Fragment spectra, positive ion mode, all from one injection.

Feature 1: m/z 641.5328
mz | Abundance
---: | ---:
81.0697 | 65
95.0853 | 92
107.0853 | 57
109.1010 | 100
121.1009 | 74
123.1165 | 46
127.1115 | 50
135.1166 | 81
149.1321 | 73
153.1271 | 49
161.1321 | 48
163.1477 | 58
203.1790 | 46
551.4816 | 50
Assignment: Candidate ion formulas, none certain: C38H73O7+, score 0.79. Top candidate: [M+H]+ of C38H72O7. Under C38H73O7+: main product ions: 551.4816 C38H63O2+, 203.1790 C15H23+, 163.1477 C12H19+, 161.1321 C12H17+, 153.1271 C10H17O+, 149.1321 C11H17+, 135.1166 C10H15+, 127.1115 C8H15O+, 123.1165 C9H15+, 109.1010 C8H13+, 107.0853 C8H11+, 95.0853 C7H11+, 81.0697 C6H9+. Eluted at 5.8 min.

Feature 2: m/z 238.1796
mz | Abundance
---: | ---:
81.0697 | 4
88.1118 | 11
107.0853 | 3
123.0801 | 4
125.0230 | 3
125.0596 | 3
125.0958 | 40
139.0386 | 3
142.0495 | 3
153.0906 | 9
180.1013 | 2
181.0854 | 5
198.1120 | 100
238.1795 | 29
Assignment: Ion formula probably C14H24NO2+. Much of the strong signal is not assigned to this ion. Eluted at 5.8 min.

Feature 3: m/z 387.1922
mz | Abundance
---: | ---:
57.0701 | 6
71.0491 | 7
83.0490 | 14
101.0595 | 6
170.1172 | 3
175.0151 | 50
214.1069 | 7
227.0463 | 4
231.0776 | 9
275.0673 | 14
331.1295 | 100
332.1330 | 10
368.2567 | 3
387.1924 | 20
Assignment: Ion formula probably C21H27N2O5+. Eluted at 5.8 min.

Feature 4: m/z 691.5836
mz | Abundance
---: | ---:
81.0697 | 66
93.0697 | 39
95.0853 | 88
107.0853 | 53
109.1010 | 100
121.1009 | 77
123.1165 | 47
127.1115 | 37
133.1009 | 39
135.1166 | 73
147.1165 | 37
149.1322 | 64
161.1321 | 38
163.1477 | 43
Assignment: By mass alone: 163.1477 C12H19+, 161.1321 C12H17+, 149.1322 C11H17+, 147.1165 C11H15+, 135.1166 C10H15+, 133.1009 C10H13+, 127.1115 C8H15O+, 123.1165 C9H15+, 109.1010 C8H13+, 107.0853 C8H11+, 95.0853 C7H11+, 93.0697 C7H9+, 81.0697 C6H9+. Candidate ion formulas, none certain: C43H79O6+, score 0.39. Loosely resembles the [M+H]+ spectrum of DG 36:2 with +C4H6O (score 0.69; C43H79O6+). Eluted at 5.8 min.

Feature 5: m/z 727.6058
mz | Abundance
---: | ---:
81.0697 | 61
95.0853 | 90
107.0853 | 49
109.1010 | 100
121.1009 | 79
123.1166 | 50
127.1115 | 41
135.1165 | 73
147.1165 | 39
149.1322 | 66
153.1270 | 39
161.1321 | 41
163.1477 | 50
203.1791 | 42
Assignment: Candidate ion formulas, none certain: C43H83O8+, score 0.87. Top candidate: [M+H]+ of C43H82O8. Under C43H83O8+: fragment formulas: 203.1791 C15H23+, 163.1477 C12H19+, 161.1321 C12H17+, 153.1270 C10H17O+, 149.1322 C11H17+, 147.1165 C11H15+, 135.1165 C10H15+, 127.1115 C8H15O+, 123.1166 C9H15+, 109.1010 C8H13+, 107.0853 C8H11+, 95.0853 C7H11+, 81.0697 C6H9+. Eluted at 5.9 min.

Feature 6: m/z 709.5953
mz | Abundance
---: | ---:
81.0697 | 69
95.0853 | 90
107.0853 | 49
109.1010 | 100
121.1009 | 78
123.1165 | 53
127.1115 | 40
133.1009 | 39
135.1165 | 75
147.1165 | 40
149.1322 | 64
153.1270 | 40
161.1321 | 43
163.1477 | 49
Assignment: Candidate ion formulas, none certain: C43H81O7+, score 0.87. Top candidate: [M+H]+ of C43H80O7. Under C43H81O7+: main product ions: 163.1477 C12H19+, 161.1321 C12H17+, 153.1270 C10H17O+, 149.1322 C11H17+, 147.1165 C11H15+, 135.1165 C10H15+, 133.1009 C10H13+, 127.1115 C8H15O+, 123.1165 C9H15+, 109.1010 C8H13+, 107.0853 C8H11+, 95.0853 C7H11+, 81.0697 C6H9+. Eluted at 5.9 min.

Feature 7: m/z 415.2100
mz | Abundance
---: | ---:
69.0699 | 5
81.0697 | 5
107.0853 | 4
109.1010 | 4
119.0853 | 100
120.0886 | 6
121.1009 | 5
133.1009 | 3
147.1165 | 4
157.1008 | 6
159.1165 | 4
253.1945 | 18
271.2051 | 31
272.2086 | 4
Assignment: Composition C24H31O6+; not identified further. This scan alone may not settle the call. Eluted at 5.9 min.
Peaks:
  69.0699 C5H9+
  81.0697 C6H9+
  107.0853 C8H11+
  119.0853 C9H11+
  157.1008 C12H13+
  253.1945 C19H25+ (loss of C5H6O6)
  271.2051 C19H27O+ (loss of C5H4O5)

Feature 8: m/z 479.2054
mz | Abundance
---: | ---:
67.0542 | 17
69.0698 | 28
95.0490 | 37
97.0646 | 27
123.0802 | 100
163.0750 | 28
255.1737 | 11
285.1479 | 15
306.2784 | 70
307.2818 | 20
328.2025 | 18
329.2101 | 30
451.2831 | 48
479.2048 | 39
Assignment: Tentatively bisorbibutenolide, CC=CC=CC(=O)C1C(C2(C)OC(=O)C(C)=C2O)C2C(=C(O)C=CC=CC)C(=O)C1(C)C(=O)C2(C)O (C28H32O8, [M+H-H2O]+). This scan alone may not settle the call. Eluted at 5.9 min.
Peaks:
  67.0542 C5H7+
  69.0698 C5H9+
  95.0490 C6H7O+
  97.0646 C6H9O+
  123.0802 C8H11O+
  163.0750 C10H11O2+
  255.1737 C18H23O+
  285.1479 C18H21O3+ (loss of C10H10O4)
  479.2048 C28H31O7+ (precursor)
Candidates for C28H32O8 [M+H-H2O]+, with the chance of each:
  bisorbibutenolide, CC=CC=CC(=O)C1C(C2(C)OC(=O)C(C)=C2O)C2C(=C(O)C=CC=CC)C(=O)C1(C)C(=O)C2(C)O: 0.70
  not listed: 0.30

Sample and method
Organism or sample type: Alternaria
Instrument: Q Exactive
Preparation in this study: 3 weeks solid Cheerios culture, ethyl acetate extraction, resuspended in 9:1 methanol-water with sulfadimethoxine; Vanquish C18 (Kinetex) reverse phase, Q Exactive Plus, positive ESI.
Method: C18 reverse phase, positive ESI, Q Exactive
Material: fungal culture extract
Time: 3 weeks
Extract: ethyl acetate
Title: Chemical and Genetic Fungal Diversity
Tags: LCMS, ALTERNARIA
MassIVE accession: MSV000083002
